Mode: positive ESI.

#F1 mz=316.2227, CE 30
mz:257.1019 ab:75
mz:239.0913 ab:68
mz:226.8542 ab:28
mz:226.8488 ab:63
mz:226.8437 ab:33
mz:217.1182 ab:326 C9H17N2O4+ loss of C6H13N
mz:213.0692 ab:49
mz:211.0963 ab:62
mz:203.0484 ab:66
mz:199.1075 ab:43 C9H15N2O3+
mz:175.1077 ab:35
mz:173.0808 ab:39
mz:157.0972 ab:29
mz:155.0702 ab:181 C8H11O3+
mz:144.1019 ab:62 C7H14NO2+
mz:137.0596 ab:360 C8H9O2+
mz:127.0753 ab:62 C7H11O2+
mz:112.0756 ab:159 C6H10NO+
mz:109.0647 ab:227 C7H9O+
mz:100.1121 ab:693 C6H14N+
mz:100.0216 ab:82
mz:95.0491 ab:24
mz:91.0542 ab:26
mz:86.0964 ab:44 C5H12N+
mz:85.0648 ab:31
mz:85.0285 ab:1000 C4H5O2+
mz:83.0856 ab:82 C6H11+
mz:81.0699 ab:147 C6H9+
mz:77.0055 ab:22
mz:70.0652 ab:78 C4H8N+
mz:60.0808 ab:105 C3H10N+
Interpretation: Ion formula probably C15H30N3O4+. This spectrum alone may not be enough to confirm it. (p = 0.75).

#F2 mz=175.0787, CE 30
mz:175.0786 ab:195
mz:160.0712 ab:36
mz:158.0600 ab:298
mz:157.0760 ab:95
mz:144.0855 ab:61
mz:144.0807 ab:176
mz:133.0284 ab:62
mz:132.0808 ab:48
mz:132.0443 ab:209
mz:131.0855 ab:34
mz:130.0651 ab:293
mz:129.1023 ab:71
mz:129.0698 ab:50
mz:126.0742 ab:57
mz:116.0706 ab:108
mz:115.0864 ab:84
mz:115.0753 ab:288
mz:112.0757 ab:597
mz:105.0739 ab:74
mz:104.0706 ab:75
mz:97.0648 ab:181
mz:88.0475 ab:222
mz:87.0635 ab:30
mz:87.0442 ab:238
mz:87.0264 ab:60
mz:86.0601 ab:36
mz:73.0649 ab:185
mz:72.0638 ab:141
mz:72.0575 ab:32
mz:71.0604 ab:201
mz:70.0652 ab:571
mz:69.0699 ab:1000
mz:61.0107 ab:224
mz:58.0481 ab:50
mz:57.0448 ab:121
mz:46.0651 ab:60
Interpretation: Fragments with one fitting formula: 129.1023 C6H13N2O+, 115.0864 C5H11N2O+, 115.0753 C6H11O2+, 112.0757 C6H10NO+, 97.0648 C6H9O+, 87.0442 C4H7O2+, 73.0649 C4H9O+, 69.0699 C5H9+. No formula scored well. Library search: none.

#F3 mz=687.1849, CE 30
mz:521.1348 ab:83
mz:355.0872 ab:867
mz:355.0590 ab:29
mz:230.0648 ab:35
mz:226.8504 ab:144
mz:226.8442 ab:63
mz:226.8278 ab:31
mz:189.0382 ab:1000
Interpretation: Candidate ion formulas, none certain: C39H28N4NaO7+ 0.09. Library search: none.

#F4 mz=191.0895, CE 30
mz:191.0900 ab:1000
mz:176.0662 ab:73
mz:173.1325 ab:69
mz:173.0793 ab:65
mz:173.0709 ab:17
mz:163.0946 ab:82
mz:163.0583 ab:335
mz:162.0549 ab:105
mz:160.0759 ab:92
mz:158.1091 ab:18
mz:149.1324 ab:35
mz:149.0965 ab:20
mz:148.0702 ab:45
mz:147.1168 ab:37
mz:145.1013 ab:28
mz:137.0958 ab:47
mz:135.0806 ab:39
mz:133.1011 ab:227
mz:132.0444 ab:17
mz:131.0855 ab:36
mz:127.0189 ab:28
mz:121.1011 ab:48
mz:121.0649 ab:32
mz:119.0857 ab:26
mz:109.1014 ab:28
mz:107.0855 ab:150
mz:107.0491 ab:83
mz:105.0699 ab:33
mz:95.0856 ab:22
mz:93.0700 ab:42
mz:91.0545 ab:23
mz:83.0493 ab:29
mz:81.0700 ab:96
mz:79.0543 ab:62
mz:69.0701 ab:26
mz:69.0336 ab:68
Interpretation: Ion formula C11H12NO2+; adduct and structure open. What was isolated is the M+1 isotope of that ion.

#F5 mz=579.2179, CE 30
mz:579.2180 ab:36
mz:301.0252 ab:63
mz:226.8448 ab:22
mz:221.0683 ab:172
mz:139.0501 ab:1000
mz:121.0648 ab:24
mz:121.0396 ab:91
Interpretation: Fragments with one fitting formula: 139.0501 C6H7N2O2+. Candidate ion formulas, none certain: C27H35N2O12+ 0.39. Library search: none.

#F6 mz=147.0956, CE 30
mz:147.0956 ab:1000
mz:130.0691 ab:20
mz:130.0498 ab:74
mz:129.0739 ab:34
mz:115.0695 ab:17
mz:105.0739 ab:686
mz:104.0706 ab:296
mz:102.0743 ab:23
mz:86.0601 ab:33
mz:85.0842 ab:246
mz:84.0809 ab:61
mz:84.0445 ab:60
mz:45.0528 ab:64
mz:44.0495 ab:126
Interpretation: Ion formula C5H12N3O2+; adduct and structure open. What was isolated is the M+1 isotope of that ion.

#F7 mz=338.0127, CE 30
mz:338.0129 ab:1000 precursor
mz:296.0587 ab:26
mz:226.8492 ab:99
mz:100.1121 ab:170 C6H14N+
mz:97.1011 ab:48 C7H13+
mz:95.0854 ab:27 C7H11+
mz:83.0855 ab:54 C6H11+
mz:69.0699 ab:47 C5H9+
Interpretation: C9H17KNO6S2+; most likely C9H17NO6S2 as [M+K]+. No structure assigned. Likely class: Carboxylic acids and derivatives. This ion alone may not settle the call. (p = 0.81).

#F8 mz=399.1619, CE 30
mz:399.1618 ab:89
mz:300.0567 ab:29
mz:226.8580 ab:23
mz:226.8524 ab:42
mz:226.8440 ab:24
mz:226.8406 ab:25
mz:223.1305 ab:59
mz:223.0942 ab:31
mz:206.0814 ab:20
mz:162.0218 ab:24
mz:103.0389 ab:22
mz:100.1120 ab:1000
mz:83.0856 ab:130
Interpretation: Fragments with one fitting formula: 100.1120 C6H14N+, 83.0856 C6H11+. No formula scored well. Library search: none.

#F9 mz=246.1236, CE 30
mz:231.0720 ab:72
mz:228.1130 ab:399 C13H14N3O+ loss of H2O
mz:228.0855 ab:50
mz:226.8488 ab:34
mz:204.1131 ab:182 C11H14N3O+ loss of C2H2O
mz:200.1077 ab:23
mz:187.0974 ab:33
mz:187.0603 ab:37
mz:182.1005 ab:72
mz:159.0917 ab:45 C10H11N2+ loss of C3H5NO2
mz:144.1018 ab:55
mz:128.0704 ab:23
mz:104.0495 ab:165 C7H6N+
mz:103.0390 ab:39
mz:85.0285 ab:1000 C4H5O2+
mz:84.0808 ab:50 C5H10N+
mz:83.0604 ab:208 C4H7N2+
mz:60.0808 ab:89 C3H10N+
mz:56.0495 ab:51 C3H6N+
Interpretation: Likely 4-Acetamidoantipyrine, CC(=O)Nc1c(C)n(C)n(-c2ccccc2)c1=O (C13H15N3O2, [M+H]+). Likely class: Azoles. (p = 0.81).
Possible structures for C13H15N3O2 [M+H]+ (probability): 4-Acetamidoantipyrine, CC(=O)Nc1c(C)n(C)n(-c2ccccc2)c1=O 0.81 | not listed 0.19

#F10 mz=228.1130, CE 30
mz:228.1127 ab:1000 precursor
mz:210.1488 ab:135
mz:210.1125 ab:111
mz:172.0628 ab:62 C10H8N2O+•
mz:170.1370 ab:462
mz:169.1335 ab:124
mz:159.0913 ab:168 C10H11N2+ loss of C3H3NO
mz:126.0549 ab:151
mz:104.0495 ab:266 C7H6N+
mz:101.0789 ab:248
mz:100.0758 ab:332 C5H10NO+
mz:96.0443 ab:145 C5H6NO+
mz:94.0651 ab:62 C6H8N+
mz:85.0284 ab:74
mz:84.0809 ab:112 C5H10N+
mz:84.0445 ab:99 C4H6NO+
mz:83.0605 ab:337 C4H7N2+
mz:81.0336 ab:71 C5H5O+
Interpretation: Ion formula probably C13H14N3O+. This spectrum alone may not be enough to confirm it. (p = 0.74).
Possible structures for C13H15N3O2 [M+H-H2O]+ (probability): 4-Acetamidoantipyrine, CC(=O)Nc1c(C)n(C)n(-c2ccccc2)c1=O 0.30 | not listed 0.70

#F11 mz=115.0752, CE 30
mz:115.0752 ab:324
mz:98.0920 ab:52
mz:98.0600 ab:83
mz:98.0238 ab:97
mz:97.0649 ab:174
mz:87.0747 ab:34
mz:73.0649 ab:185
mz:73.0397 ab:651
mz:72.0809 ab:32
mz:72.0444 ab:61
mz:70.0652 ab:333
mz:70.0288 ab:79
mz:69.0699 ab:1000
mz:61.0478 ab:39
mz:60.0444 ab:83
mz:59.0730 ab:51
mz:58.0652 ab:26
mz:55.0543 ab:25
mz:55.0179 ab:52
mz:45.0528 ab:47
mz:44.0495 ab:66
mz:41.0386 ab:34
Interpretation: Neutral losses: H2O to 97.0649, C2H2O to 73.0649, CH2O2 to 69.0699. Fragments with one fitting formula: 97.0649 C6H9O+, 73.0649 C4H9O+, 73.0397 C2H5N2O+, 72.0444 C3H6NO+, 70.0652 C4H8N+, 70.0288 C3H4NO+, 69.0699 C5H9+, 60.0444 C2H6NO+, 55.0179 C3H3O+, 44.0495 C2H6N+. Commonly read as 70.0652 (proline immonium), though other structures fit. No formula scored well. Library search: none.

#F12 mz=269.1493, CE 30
mz:269.1493 ab:1000 precursor
mz:252.1230 ab:89 C13H18NO4+ loss of NH3
mz:251.1391 ab:61 C13H19N2O3+ loss of H2O
mz:227.0848 ab:171
mz:226.8498 ab:87
mz:223.1440 ab:51 C12H19N2O2+ loss of CH2O2
mz:182.0632 ab:52
mz:181.1334 ab:40 C10H17N2O+ loss of C3H4O3
mz:181.0793 ab:59
mz:169.0973 ab:30 C8H13N2O2+
mz:166.0685 ab:31
mz:164.1069 ab:137 C10H14NO+
mz:158.1176 ab:38 C8H16NO2+
mz:147.0762 ab:90 C5H11N2O3+
mz:140.1070 ab:95 C8H14NO+
mz:140.0528 ab:421
mz:138.0371 ab:492
mz:130.0498 ab:634 C5H8NO3+
mz:129.0657 ab:129 C5H9N2O2+
mz:123.0803 ab:246 C8H11O+
mz:112.0393 ab:29 C5H6NO2+
mz:106.0651 ab:280 C7H8N+
mz:101.0710 ab:164 C4H9N2O+
mz:99.0805 ab:78 C6H11O+
mz:95.0855 ab:347 C7H11+
mz:93.0698 ab:35 C7H9+
mz:88.0393 ab:107 C3H6NO2+
mz:85.0285 ab:28 C4H5O2+
mz:84.0808 ab:102 C5H10N+
mz:84.0444 ab:408 C4H6NO+
mz:83.0605 ab:44 C4H7N2+
mz:82.0652 ab:53 C5H8N+
mz:81.0699 ab:145 C6H9+
mz:81.0336 ab:30 C5H5O+
mz:67.0543 ab:50 C5H7+
Interpretation: Ion formula C13H21N2O4+; adduct and structure open. Likely class: Carboxylic acids and derivatives. A better scan would help confirm this. (p = 0.97).

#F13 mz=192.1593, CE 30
mz:192.1592 ab:1000 precursor
mz:175.0787 ab:366
mz:174.1488 ab:359 C9H20NO2+ loss of H2O
mz:164.0703 ab:15
mz:160.0502 ab:11
mz:156.1383 ab:111 C9H18NO+ loss of 2 H2O
mz:150.0385 ab:10
mz:146.0963 ab:11
mz:138.1276 ab:15 C9H16N+ loss of 3 H2O
mz:136.0756 ab:23
mz:134.1173 ab:14
mz:133.0646 ab:10
mz:120.0807 ab:16
mz:119.0490 ab:126
mz:116.1069 ab:74 C6H14NO+ loss of C3H8O2
mz:115.0753 ab:108 C6H11O2+ loss of C3H11NO
mz:114.0913 ab:22 C6H12NO+ loss of C3H10O2
mz:100.0757 ab:9
mz:98.0964 ab:258 C6H12N+ loss of C3H10O3
mz:97.0648 ab:62 C6H9O+ loss of C3H13NO2
mz:96.0808 ab:16 C6H10N+ loss of C3H12O3
mz:87.0262 ab:15
mz:81.0700 ab:20 C6H9+
mz:73.0648 ab:40 C4H9O+
mz:70.0651 ab:15
mz:69.0699 ab:233 C5H9+
mz:61.0107 ab:55
mz:59.0492 ab:52 C3H7O+
mz:55.0543 ab:9
Interpretation: Ion formula C9H22NO3+; adduct and structure open. (p = 0.99).

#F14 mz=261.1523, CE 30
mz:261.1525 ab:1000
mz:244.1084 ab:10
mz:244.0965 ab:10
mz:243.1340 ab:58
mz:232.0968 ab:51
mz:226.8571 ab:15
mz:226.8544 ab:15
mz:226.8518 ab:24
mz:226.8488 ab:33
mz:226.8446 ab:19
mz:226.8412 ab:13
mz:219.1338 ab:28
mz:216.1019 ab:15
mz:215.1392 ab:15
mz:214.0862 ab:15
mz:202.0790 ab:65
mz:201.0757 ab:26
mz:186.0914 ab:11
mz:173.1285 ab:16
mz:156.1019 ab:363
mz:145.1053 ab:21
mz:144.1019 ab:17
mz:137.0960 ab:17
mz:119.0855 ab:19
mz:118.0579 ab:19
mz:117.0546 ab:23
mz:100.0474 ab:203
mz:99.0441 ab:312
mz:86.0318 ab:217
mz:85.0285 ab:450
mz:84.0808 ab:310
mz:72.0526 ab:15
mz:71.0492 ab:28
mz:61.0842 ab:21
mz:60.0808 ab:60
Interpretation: Tentatively the lipid CAR 5:1;O (C12H21NO5, [M+H]+). What was isolated is the M+1 isotope of that ion. (p = 0.51).

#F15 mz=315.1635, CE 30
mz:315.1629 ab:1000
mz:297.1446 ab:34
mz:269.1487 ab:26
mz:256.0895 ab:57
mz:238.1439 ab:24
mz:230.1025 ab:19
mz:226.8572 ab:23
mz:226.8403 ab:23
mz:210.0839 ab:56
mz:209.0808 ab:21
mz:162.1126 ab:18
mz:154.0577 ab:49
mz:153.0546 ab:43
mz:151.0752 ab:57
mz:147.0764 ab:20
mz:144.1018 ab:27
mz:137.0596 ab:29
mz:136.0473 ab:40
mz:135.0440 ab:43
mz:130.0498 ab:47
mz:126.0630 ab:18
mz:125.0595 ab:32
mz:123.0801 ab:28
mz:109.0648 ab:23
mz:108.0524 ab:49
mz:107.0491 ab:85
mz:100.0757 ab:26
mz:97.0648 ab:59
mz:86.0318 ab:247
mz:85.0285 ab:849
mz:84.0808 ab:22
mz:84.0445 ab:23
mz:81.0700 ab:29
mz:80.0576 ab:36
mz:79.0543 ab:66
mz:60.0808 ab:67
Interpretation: Ion formula C15H24NO6+; adduct and structure open. Likely class: Fatty Acyls. What was isolated is the M+1 isotope of that ion. (p = 0.92).

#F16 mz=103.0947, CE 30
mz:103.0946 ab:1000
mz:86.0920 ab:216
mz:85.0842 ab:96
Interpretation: Ion formula C5H12NO+; adduct and structure open. What was isolated is the M+1 isotope of that ion.
